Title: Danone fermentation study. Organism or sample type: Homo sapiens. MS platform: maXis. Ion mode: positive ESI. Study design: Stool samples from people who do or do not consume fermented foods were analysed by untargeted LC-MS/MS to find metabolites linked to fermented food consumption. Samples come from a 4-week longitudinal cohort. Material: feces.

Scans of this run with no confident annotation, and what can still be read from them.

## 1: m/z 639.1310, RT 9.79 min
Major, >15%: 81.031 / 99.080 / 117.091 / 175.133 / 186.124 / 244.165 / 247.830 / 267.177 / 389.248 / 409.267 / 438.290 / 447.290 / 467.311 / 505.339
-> By mass alone: 117.091 C6H13O2+, 99.080 C6H11O+.

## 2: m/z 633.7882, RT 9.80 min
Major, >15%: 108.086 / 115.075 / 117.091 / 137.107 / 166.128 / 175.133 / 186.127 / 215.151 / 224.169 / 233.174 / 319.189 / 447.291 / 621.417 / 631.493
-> By mass alone: 137.107 C8H13N2+, 117.091 C6H13O2+.

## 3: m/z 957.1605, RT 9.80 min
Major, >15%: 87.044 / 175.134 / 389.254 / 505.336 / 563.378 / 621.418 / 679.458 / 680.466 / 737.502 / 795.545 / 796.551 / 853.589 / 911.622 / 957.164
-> By mass alone: 87.044 C4H7O2+.

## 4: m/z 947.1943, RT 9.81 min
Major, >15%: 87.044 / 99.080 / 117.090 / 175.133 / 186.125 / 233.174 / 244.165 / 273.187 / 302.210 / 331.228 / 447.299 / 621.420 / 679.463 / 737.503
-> By mass alone: 99.080 C6H11O+, 87.044 C4H7O2+.

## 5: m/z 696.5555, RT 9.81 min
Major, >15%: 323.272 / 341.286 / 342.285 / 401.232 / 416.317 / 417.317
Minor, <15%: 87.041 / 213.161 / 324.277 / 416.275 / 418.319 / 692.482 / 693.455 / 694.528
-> Ion formula probably C44H74NO5+.

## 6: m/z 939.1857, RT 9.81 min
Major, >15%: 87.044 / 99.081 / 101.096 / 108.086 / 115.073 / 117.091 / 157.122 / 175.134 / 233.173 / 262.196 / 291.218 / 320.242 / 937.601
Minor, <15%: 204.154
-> By mass alone: 117.091 C6H13O2+, 101.096 C6H13O+, 99.081 C6H11O+, 87.044 C4H7O2+.

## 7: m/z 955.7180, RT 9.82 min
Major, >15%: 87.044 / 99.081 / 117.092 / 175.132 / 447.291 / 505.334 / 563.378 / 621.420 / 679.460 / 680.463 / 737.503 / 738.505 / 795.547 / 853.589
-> By mass alone: 117.092 C6H13O2+, 99.081 C6H11O+, 87.044 C4H7O2+.

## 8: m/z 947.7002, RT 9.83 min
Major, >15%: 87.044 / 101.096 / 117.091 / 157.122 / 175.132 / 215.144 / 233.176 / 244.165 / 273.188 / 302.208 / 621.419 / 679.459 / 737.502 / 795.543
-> By mass alone: 117.091 C6H13O2+, 101.096 C6H13O+, 87.044 C4H7O2+.

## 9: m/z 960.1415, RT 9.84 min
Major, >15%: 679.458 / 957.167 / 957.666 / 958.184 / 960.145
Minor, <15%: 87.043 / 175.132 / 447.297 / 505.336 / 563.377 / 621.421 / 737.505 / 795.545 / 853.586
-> Not annotated.

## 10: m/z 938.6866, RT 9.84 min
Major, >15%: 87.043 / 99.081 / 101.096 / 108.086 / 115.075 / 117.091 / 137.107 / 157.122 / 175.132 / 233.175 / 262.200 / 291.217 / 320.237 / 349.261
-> By mass alone: 137.107 C8H13N2+, 115.075 C6H11O2+, 101.096 C6H13O+.

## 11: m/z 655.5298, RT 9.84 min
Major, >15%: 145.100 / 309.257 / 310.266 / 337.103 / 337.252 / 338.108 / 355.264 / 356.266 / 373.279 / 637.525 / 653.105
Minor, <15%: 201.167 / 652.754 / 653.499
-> The ion is C42H71O5+.

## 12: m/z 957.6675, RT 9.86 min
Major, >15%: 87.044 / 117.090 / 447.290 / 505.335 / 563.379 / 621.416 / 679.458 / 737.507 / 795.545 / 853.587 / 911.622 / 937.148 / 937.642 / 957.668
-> By mass alone: 87.044 C4H7O2+.

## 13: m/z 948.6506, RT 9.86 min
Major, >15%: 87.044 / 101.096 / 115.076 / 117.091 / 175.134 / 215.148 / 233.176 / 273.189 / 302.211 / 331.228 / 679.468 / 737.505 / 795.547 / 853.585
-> By mass alone: 117.091 C6H13O2+, 101.096 C6H13O+, 87.044 C4H7O2+.

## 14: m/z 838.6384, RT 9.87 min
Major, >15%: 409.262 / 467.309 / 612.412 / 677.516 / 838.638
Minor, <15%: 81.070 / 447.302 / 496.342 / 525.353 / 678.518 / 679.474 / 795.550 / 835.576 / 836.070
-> Ion formula probably C46H89NNaO10+. Another ion of the same compound would help confirm this.

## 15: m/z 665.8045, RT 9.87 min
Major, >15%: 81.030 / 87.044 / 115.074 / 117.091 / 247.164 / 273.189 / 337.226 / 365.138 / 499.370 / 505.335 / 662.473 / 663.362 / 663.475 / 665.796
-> Likely inorganic or metal-containing ion. This scan alone may not settle the call. Confidence 0.78.

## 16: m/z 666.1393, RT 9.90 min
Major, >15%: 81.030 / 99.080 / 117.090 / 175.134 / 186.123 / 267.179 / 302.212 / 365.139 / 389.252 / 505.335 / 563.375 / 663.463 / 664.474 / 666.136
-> Likely inorganic or metal-containing ion. This scan alone may not settle the call. Confidence 0.76.

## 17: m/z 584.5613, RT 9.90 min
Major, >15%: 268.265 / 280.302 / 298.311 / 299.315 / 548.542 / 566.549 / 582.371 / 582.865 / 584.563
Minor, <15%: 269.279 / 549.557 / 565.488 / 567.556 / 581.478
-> Ion C36H74NO4+, likely [M+H]+ of C36H73NO4; structure open.

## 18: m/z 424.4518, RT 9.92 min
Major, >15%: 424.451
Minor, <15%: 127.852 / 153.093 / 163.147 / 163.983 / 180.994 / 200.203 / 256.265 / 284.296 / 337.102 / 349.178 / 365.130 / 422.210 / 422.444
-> Ion formula probably C28H58NO+. This scan alone may not settle the call.

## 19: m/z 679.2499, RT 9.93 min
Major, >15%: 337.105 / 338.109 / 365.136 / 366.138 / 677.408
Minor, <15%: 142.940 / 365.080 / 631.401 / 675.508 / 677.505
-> Candidate ion formulas, none certain: C27H43N4O14S+, score 0.16.

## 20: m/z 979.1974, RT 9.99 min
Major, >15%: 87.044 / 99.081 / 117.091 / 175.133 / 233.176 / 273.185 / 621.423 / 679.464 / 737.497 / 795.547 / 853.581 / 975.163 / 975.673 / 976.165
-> By mass alone: 117.091 C6H13O2+, 87.044 C4H7O2+.

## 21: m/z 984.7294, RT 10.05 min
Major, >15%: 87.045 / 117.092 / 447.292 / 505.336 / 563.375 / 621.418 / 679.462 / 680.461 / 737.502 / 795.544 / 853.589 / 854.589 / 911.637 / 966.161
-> By mass alone: 87.045 C4H7O2+.

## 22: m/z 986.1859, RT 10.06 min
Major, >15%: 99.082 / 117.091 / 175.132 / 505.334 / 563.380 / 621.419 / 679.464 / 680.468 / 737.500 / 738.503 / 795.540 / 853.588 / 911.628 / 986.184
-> By mass alone: 117.091 C6H13O2+.

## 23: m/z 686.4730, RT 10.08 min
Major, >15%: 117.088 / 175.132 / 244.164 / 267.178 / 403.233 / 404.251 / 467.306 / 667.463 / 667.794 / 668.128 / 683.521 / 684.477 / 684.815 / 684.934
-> Ion formula probably C34H64N5O9+. This scan alone may not settle the call.

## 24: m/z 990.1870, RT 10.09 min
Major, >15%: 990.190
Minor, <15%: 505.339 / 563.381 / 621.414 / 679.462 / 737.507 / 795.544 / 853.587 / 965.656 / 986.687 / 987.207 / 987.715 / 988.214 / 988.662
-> Unassigned.

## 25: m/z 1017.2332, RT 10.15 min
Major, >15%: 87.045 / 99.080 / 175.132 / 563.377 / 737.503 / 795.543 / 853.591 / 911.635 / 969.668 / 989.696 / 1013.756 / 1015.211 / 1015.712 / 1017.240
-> By mass alone: 99.080 C6H11O+, 87.045 C4H7O2+.

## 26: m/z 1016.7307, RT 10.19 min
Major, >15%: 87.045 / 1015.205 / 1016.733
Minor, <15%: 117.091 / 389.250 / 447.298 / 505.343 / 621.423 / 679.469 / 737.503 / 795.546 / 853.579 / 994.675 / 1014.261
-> By mass alone: 117.091 C6H13O2+, 87.045 C4H7O2+.

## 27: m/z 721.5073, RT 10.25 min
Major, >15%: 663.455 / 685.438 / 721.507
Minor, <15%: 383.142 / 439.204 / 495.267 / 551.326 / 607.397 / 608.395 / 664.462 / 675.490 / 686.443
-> Ion formula probably C44H70N2O4P+. Another ion of the same compound would help confirm this. Some main peaks are unassigned, so the spectrum may be mixed.

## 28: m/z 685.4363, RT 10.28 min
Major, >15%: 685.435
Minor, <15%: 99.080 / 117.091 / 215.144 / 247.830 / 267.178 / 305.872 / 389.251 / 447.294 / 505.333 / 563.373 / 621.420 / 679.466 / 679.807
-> Ion formula probably C42H63NaO4P+. Another ion of the same compound would help confirm this.

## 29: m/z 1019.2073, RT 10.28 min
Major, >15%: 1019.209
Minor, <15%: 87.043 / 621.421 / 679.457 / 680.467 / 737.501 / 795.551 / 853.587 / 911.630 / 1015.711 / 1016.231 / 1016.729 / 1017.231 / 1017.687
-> By mass alone: 87.043 C4H7O2+.
